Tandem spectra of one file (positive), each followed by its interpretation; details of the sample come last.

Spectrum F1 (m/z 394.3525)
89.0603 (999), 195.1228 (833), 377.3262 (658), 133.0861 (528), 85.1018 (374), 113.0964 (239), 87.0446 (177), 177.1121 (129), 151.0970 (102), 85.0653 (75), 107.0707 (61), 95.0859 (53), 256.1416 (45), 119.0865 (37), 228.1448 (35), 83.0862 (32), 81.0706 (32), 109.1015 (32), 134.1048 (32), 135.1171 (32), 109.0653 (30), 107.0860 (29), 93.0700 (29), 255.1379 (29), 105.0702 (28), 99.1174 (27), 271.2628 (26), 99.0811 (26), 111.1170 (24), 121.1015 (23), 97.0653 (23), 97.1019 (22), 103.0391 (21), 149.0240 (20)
Ion C21H48NO5+, likely [M+NH4]+ of C21H44O5; structure open. RT = 647 s.
Possible structures for C21H44O5 [M+NH4]+ (probability): 2-[2-[2-(2-tridecoxyethoxy)ethoxy]ethoxy]ethanol, CCCCCCCCCCCCCOCCOCCOCCOCCO: 0.13; 2-[2-[2-(2-tridecan-7-yloxyethoxy)ethoxy]ethoxy]ethanol, CCCCCCC(CCCCCC)OCCOCCOCCOCCO: 0.06; CCCCCCCCCCCC(C)OCCOCCOCCOCCO (in silico): 0.04; other: 0.77
Fragment ions: 85.0653 C5H9O+; 85.1018 C6H13+; 87.0446 C4H7O2+; 95.0859 C7H11+; 107.0707 C4H11O3+; 113.0964 C7H13O+; 151.0970 C6H15O4+; 195.1228 C8H19O5+; 377.3262 C21H45O5+ (loss of NH3)

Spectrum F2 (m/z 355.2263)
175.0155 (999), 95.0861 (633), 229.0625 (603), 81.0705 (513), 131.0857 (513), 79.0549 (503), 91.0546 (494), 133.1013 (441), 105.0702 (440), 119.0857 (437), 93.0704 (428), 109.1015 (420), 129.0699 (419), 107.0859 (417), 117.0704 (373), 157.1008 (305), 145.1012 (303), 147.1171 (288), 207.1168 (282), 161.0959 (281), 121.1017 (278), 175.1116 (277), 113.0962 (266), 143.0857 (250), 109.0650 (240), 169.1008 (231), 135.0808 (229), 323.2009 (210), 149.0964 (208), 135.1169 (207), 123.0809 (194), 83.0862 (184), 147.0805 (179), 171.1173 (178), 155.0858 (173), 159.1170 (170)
Composition C23H31O3+; not identified further. RT = 646 s.
Fragment ions: 79.0549 C6H7+; 81.0705 C6H9+; 83.0862 C6H11+; 91.0546 C7H7+; 93.0704 C7H9+; 95.0861 C7H11+; 105.0702 C8H9+; 107.0859 C8H11+; 109.0650 C7H9O+; 109.1015 C8H13+; 113.0962 C7H13O+; 117.0704 C9H9+; 119.0857 C9H11+; 121.1017 C9H13+; 123.0809 C8H11O+; 129.0699 C10H9+; 131.0857 C10H11+; 133.1013 C10H13+; 135.0808 C9H11O+; 135.1169 C10H15+; 143.0857 C11H11+; 145.1012 C11H13+; 147.0805 C10H11O+; 147.1171 C11H15+; 149.0964 C10H13O+; 155.0858 C12H11+; 157.1008 C12H13+; 159.1170 C12H15+; 161.0959 C11H13O+; 169.1008 C13H13+; 171.1173 C13H15+; 175.1116 C12H15O+; 207.1168 C16H15+; 323.2009 C22H27O2+ (loss of CH4O)

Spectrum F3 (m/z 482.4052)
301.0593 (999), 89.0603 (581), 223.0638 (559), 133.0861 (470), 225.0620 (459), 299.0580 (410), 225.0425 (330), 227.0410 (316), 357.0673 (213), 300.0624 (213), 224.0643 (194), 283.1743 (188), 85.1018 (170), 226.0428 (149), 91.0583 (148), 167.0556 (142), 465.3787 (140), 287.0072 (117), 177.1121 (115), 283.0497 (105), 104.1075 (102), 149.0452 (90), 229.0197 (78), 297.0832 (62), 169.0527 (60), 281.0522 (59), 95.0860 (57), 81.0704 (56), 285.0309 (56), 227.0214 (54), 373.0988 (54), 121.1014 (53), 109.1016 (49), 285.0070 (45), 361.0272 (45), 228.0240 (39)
Ion C25H56NO7+, likely [M+NH4]+ of C25H52O7; structure open. RT = 648 s

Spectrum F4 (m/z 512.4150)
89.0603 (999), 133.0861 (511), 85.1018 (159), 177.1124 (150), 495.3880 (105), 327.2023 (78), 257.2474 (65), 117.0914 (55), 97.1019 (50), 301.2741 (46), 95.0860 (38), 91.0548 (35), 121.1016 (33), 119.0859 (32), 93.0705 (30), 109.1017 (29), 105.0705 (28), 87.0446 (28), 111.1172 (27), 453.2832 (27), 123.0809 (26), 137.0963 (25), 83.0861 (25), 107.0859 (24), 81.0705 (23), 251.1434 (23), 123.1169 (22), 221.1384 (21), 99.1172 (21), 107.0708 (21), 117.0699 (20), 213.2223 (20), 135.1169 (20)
[M+NH4]+ of C26H54O8; a weak lead is Dodecylheptaglycol, CCCCCCCCCCCCOCCOCCOCCOCCOCCOCCOCCO or something close to it. RT = 647 s.
Possible structures for C26H54O8 [M+NH4]+ (probability): Dodecylheptaglycol, CCCCCCCCCCCCOCCOCCOCCOCCOCCOCCOCCO: 0.69; other: 0.31
Fragment ions: 85.1018 C6H13+; 89.0603 C4H9O2+; 97.1019 C7H13+; 117.0914 C6H13O2+; 133.0861 C6H13O3+; 177.1124 C8H17O4+; 257.2474 C16H33O2+; 327.2023 C14H31O8+; 495.3880 C26H55O8+ (loss of NH3)

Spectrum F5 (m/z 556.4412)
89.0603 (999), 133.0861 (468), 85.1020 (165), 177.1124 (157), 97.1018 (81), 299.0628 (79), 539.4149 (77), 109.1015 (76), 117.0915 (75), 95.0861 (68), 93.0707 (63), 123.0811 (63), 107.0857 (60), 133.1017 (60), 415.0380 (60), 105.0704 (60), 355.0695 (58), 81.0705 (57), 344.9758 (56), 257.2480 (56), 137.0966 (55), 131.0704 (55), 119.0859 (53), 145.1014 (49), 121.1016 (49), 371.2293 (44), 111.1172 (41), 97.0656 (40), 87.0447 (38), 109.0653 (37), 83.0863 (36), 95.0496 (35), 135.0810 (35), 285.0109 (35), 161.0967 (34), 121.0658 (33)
[M+NH4]+ of C28H58O9; a weak lead is Octaethylene glycol monododecyl ether, CCCCCCCCCCCCOCCOCCOCCOCCOCCOCCOCCOCCO or something close to it. RT = 647 s.
Possible structures for C28H58O9 [M+NH4]+ (probability): Octaethylene glycol monododecyl ether, CCCCCCCCCCCCOCCOCCOCCOCCOCCOCCOCCOCCO: 0.53; other: 0.47
Fragment ions: 81.0705 C6H9+; 85.1020 C6H13+; 89.0603 C4H9O2+; 93.0707 C7H9+; 95.0861 C7H11+; 97.0656 C6H9O+; 97.1018 C7H13+; 105.0704 C8H9+; 107.0857 C8H11+; 109.1015 C8H13+; 111.1172 C8H15+; 117.0915 C6H13O2+; 119.0859 C9H11+; 121.1016 C9H13+; 123.0811 C8H11O+; 131.0704 C6H11O3+; 133.0861 C6H13O3+; 133.1017 C10H13+; 137.0966 C9H13O+; 145.1014 C11H13+; 177.1124 C8H17O4+; 257.2480 C16H33O2+; 371.2293 C16H35O9+; 539.4149 C28H59O9+ (loss of NH3)

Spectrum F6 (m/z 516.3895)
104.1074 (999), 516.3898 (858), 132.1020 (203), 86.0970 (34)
[M+H]+ of C28H53NO7; a weak lead is LDGCC 18:1, CCCCCCCCC=CCCCCCCCC(=O)OCC(O)COC(OCC[N+](C)(C)C)C(=O)[O-] or something close to it. RT = 642 s.
Possible structures for C28H53NO7 [M+H]+ (probability): LDGCC 18:1, CCCCCCCCC=CCCCCCCCC(=O)OCC(O)COC(OCC[N+](C)(C)C)C(=O)[O-]: 0.63; other: 0.37
Fragment ions: 104.1074 C5H14NO+; 132.1020 C6H14NO2+; 516.3898 C28H54NO7+ precursor

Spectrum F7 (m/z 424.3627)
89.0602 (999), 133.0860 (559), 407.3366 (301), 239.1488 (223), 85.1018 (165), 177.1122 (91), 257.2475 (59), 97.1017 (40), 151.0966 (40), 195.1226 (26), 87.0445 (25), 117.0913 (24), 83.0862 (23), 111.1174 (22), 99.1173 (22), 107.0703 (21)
Likely Laureth-5, CCCCCCCCCCCCOCCOCCOCCOCCOCCO or a close isomer (C22H46O6, [M+NH4]+). RT = 648 s.
Possible structures for C22H46O6 [M+NH4]+ (probability): Laureth-5, CCCCCCCCCCCCOCCOCCOCCOCCOCCO: 0.82; other: 0.18
Fragment ions: 85.1018 C6H13+; 97.1017 C7H13+; 239.1488 C10H23O6+; 407.3366 C22H47O6+ (loss of NH3)

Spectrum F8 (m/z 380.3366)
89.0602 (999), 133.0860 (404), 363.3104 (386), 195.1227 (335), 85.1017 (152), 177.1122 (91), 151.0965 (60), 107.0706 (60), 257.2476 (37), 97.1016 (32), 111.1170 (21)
Likely 3,6,9,12-Tetraoxatetracosan-1-ol, CCCCCCCCCCCCOCCOCCOCCOCCO or a close isomer (C20H42O5, [M+NH4]+). Likely class: Organooxygen compounds. RT = 649 s.
Possible structures for C20H42O5 [M+NH4]+ (probability): 3,6,9,12-Tetraoxatetracosan-1-ol, CCCCCCCCCCCCOCCOCCOCCOCCO: 0.83; 2-[2-[2-[2-(3-methylundecoxy)ethoxy]ethoxy]ethoxy]ethanol, CCCCCCCCC(C)CCOCCOCCOCCOCCO: 0.06; other: 0.11
Fragment ions: 85.1017 C6H13+; 107.0706 C4H11O3+; 151.0965 C6H15O4+; 195.1227 C8H19O5+; 363.3104 C20H43O5+ (loss of NH3)

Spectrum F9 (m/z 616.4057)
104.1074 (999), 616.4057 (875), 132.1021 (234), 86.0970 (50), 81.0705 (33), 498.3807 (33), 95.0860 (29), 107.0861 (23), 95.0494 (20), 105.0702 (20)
Small ions: 132.1021 C6H14NO2+, 104.1074 C5H14NO+. Often a marker: 104.1074 (choline); isomers are possible. Tentative formulas, best first: C32H58NO10+ (100% of fragment height). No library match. RT = 641 s

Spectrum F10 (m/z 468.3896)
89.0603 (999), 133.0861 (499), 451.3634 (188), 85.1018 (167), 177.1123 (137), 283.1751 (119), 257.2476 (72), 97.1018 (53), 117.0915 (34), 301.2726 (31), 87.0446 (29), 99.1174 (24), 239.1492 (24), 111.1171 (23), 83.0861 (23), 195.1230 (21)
Ion C24H54NO7+, likely [M+NH4]+ of C24H50O7; structure open. RT = 647 s.
Possible structures for C24H50O7 [M+NH4]+ (probability): Hexaethylene glycol monododecyl ether, CCCCCCCCCCCCOCCOCCOCCOCCOCCOCCO: 0.38; CCCCCCCCCCC(C)OCCOCCOCCOCCOCCOCCO (in silico): 0.05; other: 0.57
Fragment ions: 85.1018 C6H13+; 97.1018 C7H13+; 257.2476 C16H33O2+; 283.1751 C12H27O7+; 451.3634 C24H51O7+ (loss of NH3)

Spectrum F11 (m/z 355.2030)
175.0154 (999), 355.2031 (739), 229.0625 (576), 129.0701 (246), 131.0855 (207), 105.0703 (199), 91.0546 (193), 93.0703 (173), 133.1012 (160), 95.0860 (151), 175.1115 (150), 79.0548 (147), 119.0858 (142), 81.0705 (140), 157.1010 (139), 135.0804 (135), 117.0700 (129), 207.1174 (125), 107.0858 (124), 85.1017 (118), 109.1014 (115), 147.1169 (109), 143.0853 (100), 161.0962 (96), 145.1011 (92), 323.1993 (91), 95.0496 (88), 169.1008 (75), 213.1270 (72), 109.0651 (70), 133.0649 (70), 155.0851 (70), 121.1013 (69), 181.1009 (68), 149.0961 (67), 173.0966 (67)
Ion C19H32O4P+, likely [M+H]+ of C19H31O4P; structure open. This scan alone may not settle the call. RT = 641 s.
Fragment ions: 79.0548 C6H7+; 81.0705 C6H9+; 85.1017 C6H13+; 91.0546 C7H7+; 93.0703 C7H9+; 95.0496 C6H7O+; 95.0860 C7H11+; 105.0703 C8H9+; 107.0858 C8H11+; 109.0651 C7H9O+; 109.1014 C8H13+; 117.0700 C9H9+; 119.0858 C9H11+; 121.1013 C9H13+; 129.0701 C10H9+; 131.0855 C10H11+; 133.0649 C9H9O+; 133.1012 C10H13+; 135.0804 C9H11O+; 143.0853 C11H11+; 145.1011 C11H13+; 147.1169 C11H15+; 149.0961 C10H13O+; 155.0851 C12H11+; 157.1010 C12H13+; 161.0962 C11H13O+; 169.1008 C13H13+; 173.0966 C12H13O+; 175.0154 C6H8O4P+; 175.1115 C12H15O+; 181.1009 C14H13+; 207.1174 C16H15+; 229.0625 C10H14O4P+; 355.2031 C19H32O4P+ precursor

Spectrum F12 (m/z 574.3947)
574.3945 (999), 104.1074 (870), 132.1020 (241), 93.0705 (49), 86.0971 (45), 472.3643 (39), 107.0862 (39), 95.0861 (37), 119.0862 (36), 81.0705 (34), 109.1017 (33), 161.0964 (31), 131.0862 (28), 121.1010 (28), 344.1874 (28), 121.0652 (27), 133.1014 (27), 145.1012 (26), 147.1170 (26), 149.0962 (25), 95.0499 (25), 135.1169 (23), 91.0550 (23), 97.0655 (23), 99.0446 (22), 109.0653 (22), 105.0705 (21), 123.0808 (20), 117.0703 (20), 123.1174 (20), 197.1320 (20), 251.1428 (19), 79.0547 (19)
Tentative formulas, best first: C30H56NO9+ (96% of fragment height). Assuming C30H56NO9+: fragment formulas: 472.3643 C26H50NO6+, 119.0862 C9H11+, 107.0862 C8H11+, 95.0861 C7H11+, 93.0705 C7H9+. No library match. RT = 642 s

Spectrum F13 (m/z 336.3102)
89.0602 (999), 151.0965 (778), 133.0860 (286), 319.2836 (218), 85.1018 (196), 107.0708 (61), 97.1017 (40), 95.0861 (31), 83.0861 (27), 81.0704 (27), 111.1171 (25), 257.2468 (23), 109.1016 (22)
Likely Triethylene Glycol Monododecyl Ether, CCCCCCCCCCCCOCCOCCOCCO or a close isomer (C18H38O4, [M+NH4]+). Likely class: Organooxygen compounds. RT = 652 s.
Possible structures for C18H38O4 [M+NH4]+ (probability): Triethylene Glycol Monododecyl Ether, CCCCCCCCCCCCOCCOCCOCCO: 0.72; 2-[2-[2-(10-methylundecoxy)ethoxy]ethoxy]ethanol, CC(C)CCCCCCCCCOCCOCCOCCO: 0.06; 2-[2-[2-(3-methylundecoxy)ethoxy]ethoxy]ethanol, CCCCCCCCC(C)CCOCCOCCOCCO: 0.05; 2-[2-[2-(9-methylundecoxy)ethoxy]ethoxy]ethanol, CCC(C)CCCCCCCCOCCOCCOCCO: 0.04; 2-[2-[2-(5-methylundecoxy)ethoxy]ethoxy]ethanol, CCCCCCC(C)CCCCOCCOCCOCCO: 0.03; other: 0.10
Fragment ions: 85.1018 C6H13+; 107.0708 C4H11O3+; 151.0965 C6H15O4+; 319.2836 C18H39O4+ (loss of NH3)

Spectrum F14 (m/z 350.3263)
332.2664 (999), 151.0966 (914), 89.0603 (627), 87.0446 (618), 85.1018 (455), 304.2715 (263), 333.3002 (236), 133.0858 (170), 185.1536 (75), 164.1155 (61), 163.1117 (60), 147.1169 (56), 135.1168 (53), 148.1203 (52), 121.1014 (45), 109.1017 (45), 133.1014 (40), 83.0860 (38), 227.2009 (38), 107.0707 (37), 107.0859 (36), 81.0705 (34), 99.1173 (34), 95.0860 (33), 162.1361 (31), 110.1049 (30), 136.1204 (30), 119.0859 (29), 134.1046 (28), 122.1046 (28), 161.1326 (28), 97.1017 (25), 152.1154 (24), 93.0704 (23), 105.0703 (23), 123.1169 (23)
Ion C19H44NO4+, likely [M+NH4]+ of C19H40O4; structure open. Likely class: Organooxygen compounds. RT = 647 s.
Possible structures for C19H40O4 [M+NH4]+ (probability): 2-[2-(2-tridecoxyethoxy)ethoxy]ethanol, CCCCCCCCCCCCCOCCOCCOCCO: 0.45; 2-[2-[2-(11-methyldodecoxy)ethoxy]ethoxy]ethanol, CC(C)CCCCCCCCCCOCCOCCOCCO: 0.04; other: 0.51
Fragment ions: 85.1018 C6H13+; 87.0446 C4H7O2+; 109.1017 C8H13+; 121.1014 C9H13+; 133.1014 C10H13+; 135.1168 C10H15+; 147.1169 C11H15+; 151.0966 C6H15O4+; 185.1536 C11H21O2+; 333.3002 C19H41O4+ (loss of NH3)

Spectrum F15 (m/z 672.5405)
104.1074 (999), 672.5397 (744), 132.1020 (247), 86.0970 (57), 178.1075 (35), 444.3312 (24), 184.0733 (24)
Ion C38H74NO8+, likely [M+H]+ of C38H73NO8; structure open. Likely class: Glycerolipids. RT = 638 s.
Fragment ions: 86.0970 C5H12N+; 104.1074 C5H14NO+; 132.1020 C6H14NO2+; 672.5397 C38H74NO8+ precursor

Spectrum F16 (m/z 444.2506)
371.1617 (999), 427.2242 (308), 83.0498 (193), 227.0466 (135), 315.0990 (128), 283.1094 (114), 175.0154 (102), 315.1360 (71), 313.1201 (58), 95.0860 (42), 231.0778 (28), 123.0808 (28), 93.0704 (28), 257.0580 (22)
Ion C22H39NO6P+, likely [M+NH4]+ of C22H35O6P; structure open. RT = 636 s.
Possible structures for C22H35O6P [M+NH4]+ (probability): CC1(C)OCC2(CO1)COP(=O)(Oc1ccc(C(C)(C)C)cc1C(C)(C)C)OC2 (in silico): 0.12; other: 0.88
Fragment ions: 83.0498 C5H7O+; 95.0860 C7H11+; 175.0154 C6H8O4P+; 227.0466 C10H12O4P+; 283.1094 C14H20O4P+; 313.1201 C15H22O5P+; 315.0990 C14H20O6P+; 315.1360 C15H24O5P+; 371.1617 C18H28O6P+ (loss of C4H11N); 427.2242 C22H36O6P+ (loss of NH3)

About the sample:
Source given for the study: environmental samples
Instrument: Q Exactive
This injection: extract: PPL solid-phase extraction; material: seawater dissolved organic matter; method: positive mode
Study: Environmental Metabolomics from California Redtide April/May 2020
